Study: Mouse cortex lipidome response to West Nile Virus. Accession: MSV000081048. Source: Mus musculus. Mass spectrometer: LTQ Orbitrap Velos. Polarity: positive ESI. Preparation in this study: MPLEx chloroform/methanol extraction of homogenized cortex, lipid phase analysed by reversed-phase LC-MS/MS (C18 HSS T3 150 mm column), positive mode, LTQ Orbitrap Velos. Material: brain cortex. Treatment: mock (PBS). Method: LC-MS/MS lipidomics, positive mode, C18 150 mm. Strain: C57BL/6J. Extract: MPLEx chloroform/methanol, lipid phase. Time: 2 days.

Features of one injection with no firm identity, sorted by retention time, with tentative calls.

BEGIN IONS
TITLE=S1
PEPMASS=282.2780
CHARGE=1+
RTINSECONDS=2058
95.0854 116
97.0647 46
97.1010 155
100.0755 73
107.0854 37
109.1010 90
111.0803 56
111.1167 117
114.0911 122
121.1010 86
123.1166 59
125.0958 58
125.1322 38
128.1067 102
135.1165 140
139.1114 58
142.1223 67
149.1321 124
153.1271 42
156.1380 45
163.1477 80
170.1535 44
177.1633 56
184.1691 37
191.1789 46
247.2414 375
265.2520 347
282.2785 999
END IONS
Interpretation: Losses from the precursor: NH3 to 265.2520, H2O + NH3 to 247.2414. A weak lead: FA 18:1 amide, C18H35NO, [M+H]+. Estimated probability 0.53.

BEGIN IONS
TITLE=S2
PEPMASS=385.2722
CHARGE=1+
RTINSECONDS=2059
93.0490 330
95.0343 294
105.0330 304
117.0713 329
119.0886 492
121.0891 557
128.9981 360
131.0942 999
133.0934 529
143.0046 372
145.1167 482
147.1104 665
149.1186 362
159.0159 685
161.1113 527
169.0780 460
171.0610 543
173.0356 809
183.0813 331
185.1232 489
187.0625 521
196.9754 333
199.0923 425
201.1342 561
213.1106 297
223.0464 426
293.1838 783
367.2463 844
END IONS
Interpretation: The ion is C25H37O3+. This scan alone may not settle the call. Much of the strong signal is not assigned to this ion.

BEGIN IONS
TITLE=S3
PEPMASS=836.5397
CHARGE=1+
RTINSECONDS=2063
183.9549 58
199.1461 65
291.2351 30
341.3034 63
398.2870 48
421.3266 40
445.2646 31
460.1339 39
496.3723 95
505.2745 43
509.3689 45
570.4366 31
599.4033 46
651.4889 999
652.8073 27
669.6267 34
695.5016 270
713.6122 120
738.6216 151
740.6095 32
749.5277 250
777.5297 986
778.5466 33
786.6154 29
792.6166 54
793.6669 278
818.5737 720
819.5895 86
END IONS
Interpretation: Likely the lipid PS 40:6 (C46H78NO10P, [M+H]+). This scan alone may not settle the call. Estimated probability 0.77.

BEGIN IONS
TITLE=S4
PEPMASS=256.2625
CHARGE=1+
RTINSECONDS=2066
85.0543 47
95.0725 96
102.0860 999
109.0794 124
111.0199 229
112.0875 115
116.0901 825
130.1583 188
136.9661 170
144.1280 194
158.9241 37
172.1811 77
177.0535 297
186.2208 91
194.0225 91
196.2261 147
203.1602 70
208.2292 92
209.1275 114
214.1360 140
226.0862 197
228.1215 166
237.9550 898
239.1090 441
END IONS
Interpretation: By mass alone: 130.1583 C8H20N+.

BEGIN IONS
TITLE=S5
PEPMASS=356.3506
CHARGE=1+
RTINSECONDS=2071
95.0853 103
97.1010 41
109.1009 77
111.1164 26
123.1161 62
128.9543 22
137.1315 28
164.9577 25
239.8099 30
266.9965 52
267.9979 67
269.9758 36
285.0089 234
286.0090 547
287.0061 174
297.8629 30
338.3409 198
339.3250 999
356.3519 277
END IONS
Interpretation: Losses from the precursor: NH3 to 339.3250, H2O to 338.3409. The ion is C22H46NO2+. This scan alone may not settle the call. Estimated probability 0.93.
Candidates for C22H42O2 [M+NH4]+, with the chance of each: 2,4-dimethyl-2-eicosenoic acid, CCCCCCCCCCCCCCCCC(C)C=C(C)C(=O)O, p=0.06; something else, p=0.94

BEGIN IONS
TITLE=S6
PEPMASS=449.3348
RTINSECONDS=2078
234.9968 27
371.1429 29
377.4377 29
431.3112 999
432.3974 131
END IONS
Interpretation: Tentative composition C26H45N2O4+. This scan alone may not settle the call. Much of the strong signal is not assigned to this ion.

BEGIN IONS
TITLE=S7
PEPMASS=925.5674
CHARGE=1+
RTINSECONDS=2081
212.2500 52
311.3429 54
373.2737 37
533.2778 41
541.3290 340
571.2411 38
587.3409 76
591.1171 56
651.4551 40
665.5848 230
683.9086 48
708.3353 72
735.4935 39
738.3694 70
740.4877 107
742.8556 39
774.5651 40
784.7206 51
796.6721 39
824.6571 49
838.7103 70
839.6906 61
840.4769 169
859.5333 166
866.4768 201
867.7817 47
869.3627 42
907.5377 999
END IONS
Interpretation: Tentative composition C52H82N2O10P+. Another ion of the same compound would help confirm this. Estimated probability 0.60.

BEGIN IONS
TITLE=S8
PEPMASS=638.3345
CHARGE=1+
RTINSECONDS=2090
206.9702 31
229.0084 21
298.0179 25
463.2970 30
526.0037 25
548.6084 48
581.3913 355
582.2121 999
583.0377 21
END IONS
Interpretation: Tentative composition C33H54NO7P2+. Another ion of the same compound would help confirm this. Much of the strong signal is not assigned to this ion.
